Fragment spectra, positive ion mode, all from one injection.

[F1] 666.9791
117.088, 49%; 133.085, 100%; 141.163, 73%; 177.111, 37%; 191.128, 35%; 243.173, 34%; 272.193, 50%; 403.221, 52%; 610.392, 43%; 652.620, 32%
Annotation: Low-mass fragments fit 141.163 C10H21+. Elutes at 630 s.

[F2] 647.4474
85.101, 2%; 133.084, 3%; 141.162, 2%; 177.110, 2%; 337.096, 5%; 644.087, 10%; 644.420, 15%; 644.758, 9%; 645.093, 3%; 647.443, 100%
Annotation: Low-mass fragments fit 85.101 C6H13+. Elutes at 633 s.

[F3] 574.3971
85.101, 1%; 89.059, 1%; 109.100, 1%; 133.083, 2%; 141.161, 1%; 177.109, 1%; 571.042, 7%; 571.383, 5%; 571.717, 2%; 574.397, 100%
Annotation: Low-mass fragments fit 89.059 C4H9O2+, 85.101 C6H13+. Elutes at 633 s.

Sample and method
Source given for the study: food metagenome
MS platform: maXis
Preparation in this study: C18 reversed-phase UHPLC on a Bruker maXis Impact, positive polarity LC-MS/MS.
Material: home made stuffed peppers (cumin, salt, pepper, creamcheese, chedar cheese, mozerella cheese, bacon, jalipino peppers)
Method: maXis Impact C18 RP-UHPLC positive mode
Setting: food
Dataset: GFOP CMI workshop test data
Keywords: CMI workshop
